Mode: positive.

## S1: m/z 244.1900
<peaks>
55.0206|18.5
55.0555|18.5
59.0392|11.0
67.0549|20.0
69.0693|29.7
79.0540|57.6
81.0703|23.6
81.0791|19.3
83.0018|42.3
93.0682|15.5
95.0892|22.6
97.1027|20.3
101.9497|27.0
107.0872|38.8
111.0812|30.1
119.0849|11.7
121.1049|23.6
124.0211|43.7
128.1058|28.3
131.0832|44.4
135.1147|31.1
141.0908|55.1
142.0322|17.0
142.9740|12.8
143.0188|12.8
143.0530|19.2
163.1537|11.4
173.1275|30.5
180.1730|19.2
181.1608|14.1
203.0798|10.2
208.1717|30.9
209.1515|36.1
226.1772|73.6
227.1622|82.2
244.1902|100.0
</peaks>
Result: The ion is C13H26NO3+. This scan alone may not settle the call. RT 3.1 min.

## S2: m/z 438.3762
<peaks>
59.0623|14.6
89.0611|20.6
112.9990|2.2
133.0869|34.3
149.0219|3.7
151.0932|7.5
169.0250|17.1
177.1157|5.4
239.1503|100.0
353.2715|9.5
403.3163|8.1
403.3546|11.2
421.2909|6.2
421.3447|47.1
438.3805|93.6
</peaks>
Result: Ion C23H52NO6+, likely [M+NH4]+ of C23H48O6; structure open. Class: Organooxygen compounds. This scan alone may not settle the call. RT 3.0 min.
Ranked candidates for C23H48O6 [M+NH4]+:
  2-[2-[2-[2-(2-tridecoxyethoxy)ethoxy]ethoxy]ethoxy]ethanol, CCCCCCCCCCCCCOCCOCCOCCOCCOCCO (0.34)
  something else (0.66)
Assigned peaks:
  239.1503 C10H23O6+ loss of C13H29N
  438.3805 C23H52NO6+ precursor

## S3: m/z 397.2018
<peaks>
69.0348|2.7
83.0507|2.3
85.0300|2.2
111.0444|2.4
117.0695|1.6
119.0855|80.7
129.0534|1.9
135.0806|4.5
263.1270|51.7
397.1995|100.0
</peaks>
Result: The ion is C24H29O5+. RT 1.1 min.
Ranked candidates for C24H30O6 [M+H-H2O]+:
  Dimethyldibenzylidene sorbitol, Cc1ccc(C2OC3COC(c4ccc(C)c(C)c4)OC3C(C(O)CO)O2)cc1C (0.21)
  Cc1ccc(C)c(C2OC3COC(c4cc(C)ccc4C)OC3C(C(O)CO)O2)c1 (0.04)
  something else (0.75)
Assigned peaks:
  119.0855 C9H11+
  135.0806 C9H11O+
  263.1270 C15H19O4+ loss of C9H10O
  397.1995 C24H29O5+ precursor

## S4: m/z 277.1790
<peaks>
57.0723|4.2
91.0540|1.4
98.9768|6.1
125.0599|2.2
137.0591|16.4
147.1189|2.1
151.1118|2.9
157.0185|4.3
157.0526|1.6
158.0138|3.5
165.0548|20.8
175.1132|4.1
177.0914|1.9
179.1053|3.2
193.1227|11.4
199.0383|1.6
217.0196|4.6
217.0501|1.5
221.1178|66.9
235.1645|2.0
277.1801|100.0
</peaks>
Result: Ion C17H25O3+, likely [M+H]+ of C17H24O3; structure open. RT 0.8 min.
Assigned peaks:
  137.0591 C8H9O2+ loss of C9H16O
  151.1118 C10H15O+ loss of C7H10O2
  165.0548 C9H9O3+ loss of C8H16
  193.1227 C12H17O2+ loss of C5H8O
  221.1178 C13H17O3+ loss of C4H8
  277.1801 C17H25O3+ precursor

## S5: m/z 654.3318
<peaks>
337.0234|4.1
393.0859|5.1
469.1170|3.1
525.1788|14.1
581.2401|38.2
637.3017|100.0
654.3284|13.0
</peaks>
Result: [M+NH4]+ of C33H50O8P2; best candidate, uncertain: CC(C)(C)c1ccc(OP2(=O)OCC3(CO2)COP(=O)(Oc2ccc(C(C)(C)C)cc2C(C)(C)C)OC3)c(C(C)(C)C)c1. RT 2.7 min.
Ranked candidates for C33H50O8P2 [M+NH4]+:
  CC(C)(C)c1ccc(OP2(=O)OCC3(CO2)COP(=O)(Oc2ccc(C(C)(C)C)cc2C(C)(C)C)OC3)c(C(C)(C)C)c1 (0.63)
  something else (0.37)
Assigned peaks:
  337.0234 C11H15O8P2+
  393.0859 C15H23O8P2+
  525.1788 C25H35O8P2+ loss of C8H19N
  581.2401 C29H43O8P2+ loss of C4H11N
  637.3017 C33H51O8P2+ loss of NH3
  654.3284 C33H54NO8P2+ precursor

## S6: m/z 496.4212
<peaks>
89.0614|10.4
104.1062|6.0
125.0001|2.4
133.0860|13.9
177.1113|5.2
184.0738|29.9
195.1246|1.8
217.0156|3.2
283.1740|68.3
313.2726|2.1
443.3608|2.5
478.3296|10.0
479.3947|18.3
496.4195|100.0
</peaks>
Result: Precursor loses NH3 to 479.3947. Small ions: 104.1062 C5H14NO+. RT 2.4 min.

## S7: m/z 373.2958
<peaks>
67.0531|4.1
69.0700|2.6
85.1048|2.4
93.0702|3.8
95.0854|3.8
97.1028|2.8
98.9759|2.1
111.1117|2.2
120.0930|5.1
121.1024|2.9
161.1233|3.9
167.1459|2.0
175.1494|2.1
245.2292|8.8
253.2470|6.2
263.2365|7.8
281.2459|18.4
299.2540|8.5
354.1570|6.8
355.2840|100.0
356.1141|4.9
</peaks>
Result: Tentatively the lipid MG 18:1;O (C21H40O5, [M+H]+). RT 1.2 min.
Assigned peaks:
  67.0531 C5H7+
  263.2365 C18H31O+ loss of C3H10O4
  281.2459 C18H33O2+ loss of C3H8O3
  355.2840 C21H39O4+ loss of H2O

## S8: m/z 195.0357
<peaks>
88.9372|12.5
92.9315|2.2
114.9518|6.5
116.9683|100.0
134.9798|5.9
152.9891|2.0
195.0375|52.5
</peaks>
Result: Reads as inorganic or metal-containing ion. RT 1.6 min.

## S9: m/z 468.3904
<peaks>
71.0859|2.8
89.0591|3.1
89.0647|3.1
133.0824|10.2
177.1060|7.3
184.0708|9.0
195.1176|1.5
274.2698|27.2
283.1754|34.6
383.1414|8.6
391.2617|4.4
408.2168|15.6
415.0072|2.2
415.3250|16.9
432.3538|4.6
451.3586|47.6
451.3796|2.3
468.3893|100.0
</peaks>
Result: Ion formula probably C24H54NO7+. This spectrum alone may not be enough to confirm it. RT 1.5 min.

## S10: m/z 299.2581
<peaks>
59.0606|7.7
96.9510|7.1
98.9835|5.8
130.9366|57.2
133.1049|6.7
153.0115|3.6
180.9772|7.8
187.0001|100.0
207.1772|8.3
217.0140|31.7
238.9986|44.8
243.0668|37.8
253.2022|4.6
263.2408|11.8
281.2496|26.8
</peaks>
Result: Ion formula probably C18H35O3+. Some main peaks are unassigned, so the spectrum may be mixed. RT 1.2 min.

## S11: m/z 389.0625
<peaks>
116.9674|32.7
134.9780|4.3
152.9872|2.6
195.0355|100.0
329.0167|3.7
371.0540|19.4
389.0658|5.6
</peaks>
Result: Possibly a dimer of the ion at 195.0355. Formula candidates: C18H17ClF2KN2O+ 0.69. The first would be C18H17ClF2N2O as [M+K]+. Assuming C18H17ClF2KN2O+: fragment formulas: 371.0540 C18H15ClF2KN2+, 134.9780 C3H6ClFK+. Precursor loses H2O to 371.0540. RT 3.0 min.

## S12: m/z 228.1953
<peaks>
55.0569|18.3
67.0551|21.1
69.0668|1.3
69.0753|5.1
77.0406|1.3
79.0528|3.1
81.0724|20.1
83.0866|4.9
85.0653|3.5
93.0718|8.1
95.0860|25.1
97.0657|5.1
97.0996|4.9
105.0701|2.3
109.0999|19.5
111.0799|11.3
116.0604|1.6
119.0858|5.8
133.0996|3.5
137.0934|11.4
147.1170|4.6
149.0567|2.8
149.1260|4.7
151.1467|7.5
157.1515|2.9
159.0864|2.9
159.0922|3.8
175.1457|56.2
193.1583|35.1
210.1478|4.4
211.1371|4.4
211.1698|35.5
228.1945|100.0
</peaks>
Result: The ion is C13H26NO2+. This scan alone may not settle the call. RT 3.2 min.

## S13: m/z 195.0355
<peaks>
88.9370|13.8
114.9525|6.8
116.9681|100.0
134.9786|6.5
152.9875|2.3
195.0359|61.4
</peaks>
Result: Reads as inorganic or metal-containing ion. RT 1.2 min.

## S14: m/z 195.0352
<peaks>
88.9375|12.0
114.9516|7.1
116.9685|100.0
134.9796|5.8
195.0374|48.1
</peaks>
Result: Reads as inorganic or metal-containing ion. RT 3.0 min.

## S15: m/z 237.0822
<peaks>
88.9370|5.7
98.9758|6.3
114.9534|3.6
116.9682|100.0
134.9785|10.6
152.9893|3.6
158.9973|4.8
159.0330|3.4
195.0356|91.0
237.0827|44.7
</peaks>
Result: Reads as calcium adduct ion (CaC8H21O3S+). RT 3.0 min.

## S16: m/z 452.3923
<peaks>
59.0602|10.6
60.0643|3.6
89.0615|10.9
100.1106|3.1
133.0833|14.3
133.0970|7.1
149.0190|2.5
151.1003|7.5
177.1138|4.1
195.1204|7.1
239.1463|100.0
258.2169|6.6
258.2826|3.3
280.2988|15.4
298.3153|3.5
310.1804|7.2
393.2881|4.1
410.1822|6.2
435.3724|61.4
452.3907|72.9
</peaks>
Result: The ion is C24H54NO6+. This scan alone may not settle the call. RT 2.4 min.

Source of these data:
Source: Homo sapiens
Method: positive mode QTOF
Clinical group: bipolar disorder (type I)
Material: fasted plasma
Title: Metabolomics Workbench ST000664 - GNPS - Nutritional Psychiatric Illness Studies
